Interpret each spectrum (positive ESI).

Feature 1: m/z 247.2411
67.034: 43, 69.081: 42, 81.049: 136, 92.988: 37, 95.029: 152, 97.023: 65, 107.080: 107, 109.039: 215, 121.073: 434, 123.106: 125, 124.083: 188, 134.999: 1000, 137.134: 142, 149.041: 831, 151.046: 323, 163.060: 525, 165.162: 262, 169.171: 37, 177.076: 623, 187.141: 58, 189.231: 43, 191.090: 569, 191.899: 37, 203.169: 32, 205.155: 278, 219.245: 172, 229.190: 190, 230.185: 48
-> Composition C18H31+; not identified further. A better scan would help confirm this. Much of the strong signal is not assigned to this ion. tR 32.8 min.

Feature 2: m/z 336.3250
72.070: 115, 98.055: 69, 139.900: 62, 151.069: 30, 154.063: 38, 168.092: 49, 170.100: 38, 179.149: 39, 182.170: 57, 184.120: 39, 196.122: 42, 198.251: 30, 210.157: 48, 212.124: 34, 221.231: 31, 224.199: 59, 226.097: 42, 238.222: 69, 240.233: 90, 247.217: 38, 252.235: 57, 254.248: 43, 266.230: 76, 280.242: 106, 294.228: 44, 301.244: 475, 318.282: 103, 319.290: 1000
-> Best ion formula, uncertain: C22H42NO+. A better scan would help confirm this. tR 32.9 min.

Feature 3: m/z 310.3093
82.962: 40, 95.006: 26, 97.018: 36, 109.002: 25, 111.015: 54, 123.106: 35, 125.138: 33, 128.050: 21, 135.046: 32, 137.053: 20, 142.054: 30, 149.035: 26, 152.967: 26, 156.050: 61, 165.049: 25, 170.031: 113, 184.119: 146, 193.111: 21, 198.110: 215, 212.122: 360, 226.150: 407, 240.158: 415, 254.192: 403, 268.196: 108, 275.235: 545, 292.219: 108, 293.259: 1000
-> Best ion formula, uncertain: C20H40NO+. A better scan would help confirm this. Much of the strong signal is not assigned to this ion. tR 32.9 min.

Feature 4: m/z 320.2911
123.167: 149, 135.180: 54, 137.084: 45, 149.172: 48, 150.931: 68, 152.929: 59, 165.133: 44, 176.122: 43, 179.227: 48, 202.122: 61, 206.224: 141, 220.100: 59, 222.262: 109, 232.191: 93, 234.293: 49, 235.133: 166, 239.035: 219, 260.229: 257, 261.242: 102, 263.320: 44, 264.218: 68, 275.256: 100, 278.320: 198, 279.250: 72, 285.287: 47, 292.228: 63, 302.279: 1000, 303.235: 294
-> Composition C19H39NNaO+; not identified further. Another ion of the same compound would help confirm this. Much of the strong signal is not assigned to this ion. tR 33.0 min.

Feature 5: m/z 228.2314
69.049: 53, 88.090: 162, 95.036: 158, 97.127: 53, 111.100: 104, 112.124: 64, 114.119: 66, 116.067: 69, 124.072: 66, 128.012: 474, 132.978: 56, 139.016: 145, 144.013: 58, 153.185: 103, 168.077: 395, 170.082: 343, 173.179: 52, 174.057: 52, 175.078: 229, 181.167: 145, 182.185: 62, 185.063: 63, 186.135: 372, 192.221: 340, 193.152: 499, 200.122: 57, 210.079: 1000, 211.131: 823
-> Best ion formula, uncertain: C14H30NO+. A better scan would help confirm this. Much of the strong signal is not assigned to this ion. tR 33.0 min.

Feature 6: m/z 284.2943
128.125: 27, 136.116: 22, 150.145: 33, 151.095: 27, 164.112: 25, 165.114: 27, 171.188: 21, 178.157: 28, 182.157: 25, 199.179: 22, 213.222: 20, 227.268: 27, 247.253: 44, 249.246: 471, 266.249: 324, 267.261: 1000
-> Best ion formula, uncertain: C18H38NO+. A better scan would help confirm this. Much of the strong signal is not assigned to this ion. tR 33.1 min.

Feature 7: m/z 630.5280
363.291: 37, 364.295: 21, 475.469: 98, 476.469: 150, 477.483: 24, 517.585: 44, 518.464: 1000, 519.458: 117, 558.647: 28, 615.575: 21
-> Reads as inorganic or metal-containing ion. A better scan would help confirm this. tR 33.1 min.

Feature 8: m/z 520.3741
133.086: 23, 155.010: 45 C3H8O5P+, 210.185: 30, 348.362: 1000 C24H46N+, 366.372: 486 C24H48NO+, 446.339: 151 C24H49NO4P+ loss of C3H6O2, 502.365: 264 C27H53NO5P+ loss of H2O, 520.373: 263 C27H55NO6P+ precursor
-> Likely the lipid LPC O-19:2 (C27H54NO6P, [M+H]+). tR 33.1 min.

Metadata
Species: Homo sapiens
Instrument: LTQ Orbitrap Velos
Run details: method: lipidomics, positive mode; time: 12 hours; treatment: MERS-CoV delta16 mutant infection; material: Calu-3 2B4 cells
Dataset: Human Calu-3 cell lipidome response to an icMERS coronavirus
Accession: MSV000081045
